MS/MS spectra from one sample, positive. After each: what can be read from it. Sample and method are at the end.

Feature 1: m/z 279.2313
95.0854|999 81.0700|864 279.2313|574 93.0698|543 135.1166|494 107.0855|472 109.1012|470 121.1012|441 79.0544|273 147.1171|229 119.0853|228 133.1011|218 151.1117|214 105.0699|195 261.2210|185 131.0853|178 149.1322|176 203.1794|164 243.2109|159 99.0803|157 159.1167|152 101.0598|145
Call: Ion formula C18H31O2+; adduct and structure open. Likely class: Fatty Acyls. (p = 1.00). Retention time: 5.6 min.
Fragment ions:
  279.2313 = C18H31O2+ (precursor)
  261.2210 = C18H29O+ (H2O lost)
  243.2109 = C18H27+ (2 H2O lost)
  203.1794 = C15H23+ (C3H8O2 lost)
  151.1117 = C10H15O+
  149.1322 = C11H17+
  147.1171 = C11H15+
  135.1166 = C10H15+
  133.1011 = C10H13+
  131.0853 = C10H11+
  121.1012 = C9H13+
  119.0853 = C9H11+
  109.1012 = C8H13+
  107.0855 = C8H11+
  105.0699 = C8H9+
  101.0598 = C5H9O2+
  99.0803 = C6H11O+
  95.0854 = C7H11+
  93.0698 = C7H9+
  81.0700 = C6H9+
  79.0544 = C6H7+

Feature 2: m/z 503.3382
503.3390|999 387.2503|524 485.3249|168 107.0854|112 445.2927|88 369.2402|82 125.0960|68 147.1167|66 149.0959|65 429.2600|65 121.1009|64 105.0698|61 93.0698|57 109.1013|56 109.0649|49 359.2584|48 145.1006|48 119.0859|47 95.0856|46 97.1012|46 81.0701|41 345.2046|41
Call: Ion formula probably C30H47O6+. This scan alone may not settle the call. Retention time: 5.7 min.

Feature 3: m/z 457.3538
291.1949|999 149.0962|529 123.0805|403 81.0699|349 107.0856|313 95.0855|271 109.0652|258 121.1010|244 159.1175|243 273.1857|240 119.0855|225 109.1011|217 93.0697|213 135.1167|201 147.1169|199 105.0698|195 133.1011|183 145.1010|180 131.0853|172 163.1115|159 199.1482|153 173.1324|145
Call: Low-mass fragments fit 173.1324 C13H17+, 163.1115 C11H15O+, 149.0962 C10H13O+, 147.1169 C11H15+, 145.1010 C11H13+, 135.1167 C10H15+, 133.1011 C10H13+, 131.0853 C10H11+, 123.0805 C8H11O+, 121.1010 C9H13+, 119.0855 C9H11+, 109.1011 C8H13+, 109.0652 C7H9O+, 107.0856 C8H11+, 105.0698 C8H9+, 95.0855 C7H11+, 93.0697 C7H9+, 81.0699 C6H9+. Candidate ion formulas, none certain: C27H45N4O2+, score 0.44. Retention time: 5.8 min.

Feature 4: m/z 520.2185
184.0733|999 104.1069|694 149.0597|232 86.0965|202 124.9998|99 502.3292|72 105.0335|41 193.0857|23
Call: Candidate ion formulas, none certain: C26H34NO10+, score 0.57. Assuming C26H34NO10+: main product ions: 149.0597 C9H9O2+, 105.0335 C7H5O+. Retention time: 5.6 min.

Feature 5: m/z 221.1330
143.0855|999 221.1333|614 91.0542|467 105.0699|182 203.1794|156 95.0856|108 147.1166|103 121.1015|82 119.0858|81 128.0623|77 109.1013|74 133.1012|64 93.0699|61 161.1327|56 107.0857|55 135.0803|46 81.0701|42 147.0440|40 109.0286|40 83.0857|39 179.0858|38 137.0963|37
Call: Ion formula probably C17H17+. (p = 0.88). Retention time: 5.6 min.
Fragment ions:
  221.1333 = C17H17+ (precursor)
  143.0855 = C11H11+ (C6H6 lost)
  133.1012 = C10H13+ (C7H4 lost)
  121.1015 = C9H13+
  119.0858 = C9H11+
  107.0857 = C8H11+
  105.0699 = C8H9+
  95.0856 = C7H11+
  93.0699 = C7H9+
  91.0542 = C7H7+
  81.0701 = C6H9+

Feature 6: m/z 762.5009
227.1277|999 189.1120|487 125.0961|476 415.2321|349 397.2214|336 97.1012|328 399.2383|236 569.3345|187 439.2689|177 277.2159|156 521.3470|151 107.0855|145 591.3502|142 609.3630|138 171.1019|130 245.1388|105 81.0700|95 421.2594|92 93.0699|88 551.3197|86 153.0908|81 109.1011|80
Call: C39H72NO13+; most likely C39H68O13 as [M+NH4]+. No structure assigned. (p = 0.75). Retention time: 5.6 min.
Fragment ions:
  439.2689 = C24H39O7+
  415.2321 = C21H35O8+
  399.2383 = C21H35O7+
  397.2214 = C21H33O7+
  277.2159 = C18H29O2+
  245.1388 = C12H21O5+
  227.1277 = C12H19O4+
  189.1120 = C9H17O4+
  171.1019 = C9H15O3+
  153.0908 = C9H13O2+
  125.0961 = C8H13O+
  109.1011 = C8H13+
  107.0855 = C8H11+
  97.1012 = C7H13+
  93.0699 = C7H9+
  81.0700 = C6H9+

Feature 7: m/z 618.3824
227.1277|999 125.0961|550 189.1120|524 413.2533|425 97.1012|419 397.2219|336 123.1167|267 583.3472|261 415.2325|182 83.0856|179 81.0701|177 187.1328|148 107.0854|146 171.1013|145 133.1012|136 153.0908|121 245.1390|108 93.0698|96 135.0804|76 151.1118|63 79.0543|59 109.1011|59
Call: Ion formula probably C31H56NO11+. Retention time: 5.6 min.
Fragment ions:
  583.3472 = C31H51O10+ (H2O + NH3 lost)
  415.2325 = C21H35O8+
  413.2533 = C22H37O7+
  397.2219 = C21H33O7+
  245.1390 = C12H21O5+
  227.1277 = C12H19O4+
  189.1120 = C9H17O4+
  187.1328 = C10H19O3+
  171.1013 = C9H15O3+
  153.0908 = C9H13O2+
  151.1118 = C10H15O+
  135.0804 = C9H11O+
  133.1012 = C10H13+
  125.0961 = C8H13O+
  123.1167 = C9H15+
  109.1011 = C8H13+
  107.0854 = C8H11+
  97.1012 = C7H13+
  93.0698 = C7H9+
  83.0856 = C6H11+
  81.0701 = C6H9+
  79.0543 = C6H7+

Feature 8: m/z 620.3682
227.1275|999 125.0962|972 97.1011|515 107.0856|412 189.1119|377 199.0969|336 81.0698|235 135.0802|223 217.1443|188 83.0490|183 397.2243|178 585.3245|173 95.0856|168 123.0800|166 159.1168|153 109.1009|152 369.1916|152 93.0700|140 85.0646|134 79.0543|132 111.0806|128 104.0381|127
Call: Low-mass fragments fit 159.1168 C12H15+, 135.0802 C9H11O+, 125.0962 C8H13O+, 123.0800 C8H11O+, 111.0806 C7H11O+, 109.1009 C8H13+, 107.0856 C8H11+, 97.1011 C7H13+, 95.0856 C7H11+, 93.0700 C7H9+, 85.0646 C5H9O+, 83.0490 C5H7O+, 81.0698 C6H9+, 79.0543 C6H7+. Retention time: 5.7 min.

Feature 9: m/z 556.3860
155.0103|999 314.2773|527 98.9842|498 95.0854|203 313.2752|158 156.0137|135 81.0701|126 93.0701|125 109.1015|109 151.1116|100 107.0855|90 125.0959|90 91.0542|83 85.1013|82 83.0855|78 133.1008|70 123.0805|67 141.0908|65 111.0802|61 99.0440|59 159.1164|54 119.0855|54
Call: Low-mass fragments fit 159.1164 C12H15+, 151.1116 C10H15O+, 141.0908 C8H13O2+, 133.1008 C10H13+, 125.0959 C8H13O+, 123.0805 C8H11O+, 119.0855 C9H11+, 111.0802 C7H11O+, 109.1015 C8H13+, 107.0855 C8H11+, 99.0440 C5H7O2+, 95.0854 C7H11+, 93.0701 C7H9+, 91.0542 C7H7+, 85.1013 C6H13+, 83.0855 C6H11+, 81.0701 C6H9+. Retention time: 5.6 min.

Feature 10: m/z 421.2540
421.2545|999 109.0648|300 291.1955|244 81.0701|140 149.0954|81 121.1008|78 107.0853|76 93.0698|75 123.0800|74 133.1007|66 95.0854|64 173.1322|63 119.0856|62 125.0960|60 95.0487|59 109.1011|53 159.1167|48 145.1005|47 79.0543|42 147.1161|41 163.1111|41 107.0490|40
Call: Low-mass fragments fit 173.1322 C13H17+, 159.1167 C12H15+, 133.1007 C10H13+, 125.0960 C8H13O+, 123.0800 C8H11O+, 121.1008 C9H13+, 119.0856 C9H11+, 109.1011 C8H13+, 109.0648 C7H9O+, 107.0853 C8H11+, 107.0490 C7H7O+, 95.0854 C7H11+, 93.0698 C7H9+, 81.0701 C6H9+, 79.0543 C6H7+. Candidate ion formulas, none certain: C19H37N2O8+, score 0.39. Retention time: 5.7 min.

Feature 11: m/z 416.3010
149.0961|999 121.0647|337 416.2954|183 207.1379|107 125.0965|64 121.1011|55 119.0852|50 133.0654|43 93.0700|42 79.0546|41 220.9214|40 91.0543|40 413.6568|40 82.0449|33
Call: Ion formula probably C22H42NO6+. (p = 0.67). Retention time: 5.7 min.
Fragment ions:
  207.1379 = C13H19O2+
  149.0961 = C10H13O+
  133.0654 = C9H9O+
  125.0965 = C8H13O+
  121.1011 = C9H13+
  121.0647 = C8H9O+
  119.0852 = C9H11+
  93.0700 = C7H9+
  79.0546 = C6H7+

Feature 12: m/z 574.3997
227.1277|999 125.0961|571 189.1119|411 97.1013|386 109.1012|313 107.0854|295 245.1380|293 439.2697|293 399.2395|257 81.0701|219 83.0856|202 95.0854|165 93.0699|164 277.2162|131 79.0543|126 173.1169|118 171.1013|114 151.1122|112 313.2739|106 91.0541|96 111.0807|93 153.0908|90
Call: Low-mass fragments fit 173.1169 C9H17O3+, 171.1013 C9H15O3+, 151.1122 C10H15O+, 125.0961 C8H13O+, 111.0807 C7H11O+, 109.1012 C8H13+, 107.0854 C8H11+, 97.1013 C7H13+, 95.0854 C7H11+, 93.0699 C7H9+, 91.0541 C7H7+, 83.0856 C6H11+, 81.0701 C6H9+, 79.0543 C6H7+. Retention time: 5.8 min.

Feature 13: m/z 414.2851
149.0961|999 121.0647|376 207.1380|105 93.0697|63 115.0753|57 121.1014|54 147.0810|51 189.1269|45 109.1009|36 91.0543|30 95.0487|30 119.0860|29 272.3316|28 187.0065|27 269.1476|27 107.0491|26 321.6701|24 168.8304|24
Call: Candidate ion formulas, none certain: C22H40NO6+, score 0.88. Assuming C22H40NO6+: peaks explained: 207.1380 C13H19O2+, 189.1269 C13H17O+, 149.0961 C10H13O+, 147.0810 C10H11O+, 121.1014 C9H13+, 121.0647 C8H9O+, 115.0753 C6H11O2+, 93.0697 C7H9+. Retention time: 5.8 min.

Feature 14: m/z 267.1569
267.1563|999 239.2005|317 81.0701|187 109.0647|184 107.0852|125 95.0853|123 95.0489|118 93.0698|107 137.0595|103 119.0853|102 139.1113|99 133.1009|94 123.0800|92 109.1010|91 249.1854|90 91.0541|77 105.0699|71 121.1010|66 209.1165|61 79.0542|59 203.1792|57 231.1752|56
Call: Ion formula C13H24NaO4+; adduct and structure open. This ion alone may not settle the call. (p = 0.94). Retention time: 5.7 min.
Fragment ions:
  267.1563 = C13H24NaO4+ (precursor)
  139.1113 = C9H15O+
  137.0595 = C8H9O2+
  133.1009 = C10H13+
  123.0800 = C8H11O+
  121.1010 = C9H13+
  119.0853 = C9H11+
  109.1010 = C8H13+
  109.0647 = C7H9O+
  107.0852 = C8H11+
  105.0699 = C8H9+
  95.0853 = C7H11+
  95.0489 = C6H7O+
  93.0698 = C7H9+
  91.0541 = C7H7+
  81.0701 = C6H9+
  79.0542 = C6H7+

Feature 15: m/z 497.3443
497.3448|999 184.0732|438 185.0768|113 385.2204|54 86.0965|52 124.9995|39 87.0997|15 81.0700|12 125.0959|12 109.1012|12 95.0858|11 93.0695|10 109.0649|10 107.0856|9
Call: Ion formula probably C24H51NO7P+. The selected precursor is its M+1 isotope peak. (p = 0.73). Retention time: 5.7 min.

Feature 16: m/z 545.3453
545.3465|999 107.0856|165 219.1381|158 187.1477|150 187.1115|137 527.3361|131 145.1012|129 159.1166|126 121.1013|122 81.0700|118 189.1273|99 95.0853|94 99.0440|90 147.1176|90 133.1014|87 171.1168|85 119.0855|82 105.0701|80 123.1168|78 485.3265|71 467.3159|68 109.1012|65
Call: C30H50NaO7+; most likely C30H50O7 as [M+Na]+. No structure assigned. (p = 0.78). Retention time: 5.8 min.
Fragment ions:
  545.3465 = C30H50NaO7+ (precursor)
  527.3361 = C30H48NaO6+ (H2O lost)
  485.3265 = C30H45O5+ (H5NaO2 lost)
  467.3159 = C30H43O4+ (H7NaO3 lost)
  219.1381 = C14H19O2+
  189.1273 = C13H17O+
  187.1477 = C14H19+
  187.1115 = C13H15O+
  171.1168 = C13H15+
  159.1166 = C12H15+
  147.1176 = C11H15+
  145.1012 = C11H13+
  133.1014 = C10H13+
  123.1168 = C9H15+
  121.1013 = C9H13+
  119.0855 = C9H11+
  109.1012 = C8H13+
  107.0856 = C8H11+
  105.0701 = C8H9+
  99.0440 = C5H7O2+
  95.0853 = C7H11+
  81.0700 = C6H9+

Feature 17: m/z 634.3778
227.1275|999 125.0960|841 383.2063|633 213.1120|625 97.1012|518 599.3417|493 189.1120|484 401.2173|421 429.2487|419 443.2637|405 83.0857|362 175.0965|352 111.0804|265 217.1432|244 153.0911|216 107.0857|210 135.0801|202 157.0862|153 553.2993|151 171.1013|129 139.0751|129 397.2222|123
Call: C31H56NO12+; most likely C31H52O12 as [M+NH4]+. No structure assigned. (p = 0.88). Retention time: 5.8 min.
Fragment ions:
  599.3417 = C31H51O11+ (H2O + NH3 lost)
  553.2993 = C29H45O10+ (C2H11NO2 lost)
  443.2637 = C23H39O8+
  429.2487 = C22H37O8+
  401.2173 = C20H33O8+
  397.2222 = C21H33O7+
  383.2063 = C20H31O7+
  227.1275 = C12H19O4+
  217.1432 = C11H21O4+
  213.1120 = C11H17O4+
  189.1120 = C9H17O4+
  175.0965 = C8H15O4+
  171.1013 = C9H15O3+
  157.0862 = C8H13O3+
  153.0911 = C9H13O2+
  139.0751 = C8H11O2+
  135.0801 = C9H11O+
  125.0960 = C8H13O+
  111.0804 = C7H11O+
  107.0857 = C8H11+
  97.1012 = C7H13+
  83.0857 = C6H11+

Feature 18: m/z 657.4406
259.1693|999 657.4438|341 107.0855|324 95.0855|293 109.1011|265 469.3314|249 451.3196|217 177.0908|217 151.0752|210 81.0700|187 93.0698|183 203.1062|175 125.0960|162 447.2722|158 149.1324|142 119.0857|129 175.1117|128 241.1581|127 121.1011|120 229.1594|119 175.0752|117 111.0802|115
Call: Low-mass fragments fit 149.1324 C11H17+, 125.0960 C8H13O+, 121.1011 C9H13+, 119.0857 C9H11+, 111.0802 C7H11O+, 109.1011 C8H13+, 107.0855 C8H11+, 95.0855 C7H11+, 93.0698 C7H9+, 81.0700 C6H9+. Retention time: 5.7 min.

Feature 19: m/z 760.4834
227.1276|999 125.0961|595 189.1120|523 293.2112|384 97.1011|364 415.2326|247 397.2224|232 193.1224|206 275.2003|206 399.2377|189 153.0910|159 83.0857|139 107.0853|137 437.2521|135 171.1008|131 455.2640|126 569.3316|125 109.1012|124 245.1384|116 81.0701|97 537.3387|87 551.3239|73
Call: C39H70NO13+; most likely C39H66O13 as [M+NH4]+. No structure assigned. (p = 0.88). Retention time: 5.8 min.
Fragment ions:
  569.3316 = C30H49O10+
  455.2640 = C24H39O8+
  437.2521 = C24H37O7+
  415.2326 = C21H35O8+
  399.2377 = C21H35O7+
  397.2224 = C21H33O7+
  293.2112 = C18H29O3+
  275.2003 = C18H27O2+
  245.1384 = C12H21O5+
  227.1276 = C12H19O4+
  193.1224 = C12H17O2+
  189.1120 = C9H17O4+
  171.1008 = C9H15O3+
  153.0910 = C9H13O2+
  125.0961 = C8H13O+
  109.1012 = C8H13+
  107.0853 = C8H11+
  97.1011 = C7H13+
  83.0857 = C6H11+
  81.0701 = C6H9+

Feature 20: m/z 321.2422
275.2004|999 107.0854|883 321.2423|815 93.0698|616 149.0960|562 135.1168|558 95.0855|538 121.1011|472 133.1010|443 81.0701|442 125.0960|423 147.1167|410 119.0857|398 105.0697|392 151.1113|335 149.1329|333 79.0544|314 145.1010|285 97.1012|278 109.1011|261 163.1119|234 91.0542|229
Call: A weak lead: FA 18:4;O ethyl ester, C20H32O3, [M+H]+. (p = 0.68). Retention time: 5.6 min.
Fragment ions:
  321.2423 = C20H33O3+ (precursor)
  275.2004 = C18H27O2+ (C2H6O lost)
  163.1119 = C11H15O+
  151.1113 = C10H15O+
  149.1329 = C11H17+
  149.0960 = C10H13O+
  147.1167 = C11H15+
  145.1010 = C11H13+
  135.1168 = C10H15+
  133.1010 = C10H13+
  125.0960 = C8H13O+
  121.1011 = C9H13+
  119.0857 = C9H11+
  109.1011 = C8H13+
  107.0854 = C8H11+
  105.0697 = C8H9+
  97.1012 = C7H13+
  95.0855 = C7H11+
  93.0698 = C7H9+
  91.0542 = C7H7+
  81.0701 = C6H9+
  79.0544 = C6H7+

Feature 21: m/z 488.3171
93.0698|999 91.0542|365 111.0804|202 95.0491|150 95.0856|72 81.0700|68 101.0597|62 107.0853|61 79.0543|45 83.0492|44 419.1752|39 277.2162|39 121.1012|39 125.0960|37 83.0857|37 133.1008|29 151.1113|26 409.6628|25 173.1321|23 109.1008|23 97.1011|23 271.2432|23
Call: Low-mass fragments fit 111.0804 C7H11O+, 107.0853 C8H11+, 101.0597 C5H9O2+, 95.0856 C7H11+, 95.0491 C6H7O+, 93.0698 C7H9+, 91.0542 C7H7+, 81.0700 C6H9+. Often a marker: 91.0542 (benzyl or tropylium); isomers are possible. Candidate ion formulas, none certain: C32H42NO3+, score 0.29. Retention time: 5.8 min.

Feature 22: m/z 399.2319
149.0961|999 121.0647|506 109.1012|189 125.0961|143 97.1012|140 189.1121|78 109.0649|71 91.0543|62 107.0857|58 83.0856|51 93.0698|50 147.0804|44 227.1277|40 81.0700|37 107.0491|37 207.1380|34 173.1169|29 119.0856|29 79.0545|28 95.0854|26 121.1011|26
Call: Candidate ion formulas, none certain: C28H31O2+, score 0.71; C20H35N2O4S+, score 0.10. Assuming C28H31O2+: assigned ions: 149.0961 C10H13O+, 147.0804 C10H11O+, 125.0961 C8H13O+, 121.0647 C8H9O+, 109.1012 C8H13+, 109.0649 C7H9O+, 107.0857 C8H11+, 97.1012 C7H13+, 93.0698 C7H9+, 91.0543 C7H7+, 83.0856 C6H11+. Retention time: 5.6 min.

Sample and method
Study organism: Homo sapiens
MS platform: Q Exactive
Study design: Surface swabs from homes were collected with ethanol-moistened swabs and extracted with ethanol to characterise the chemistry of the indoor human habitat. Runs are swab samples from surfaces plus solvent blanks.
Setting: house
Extract: ethanol
Material: surface swab
Data set: Homechem LCMS data
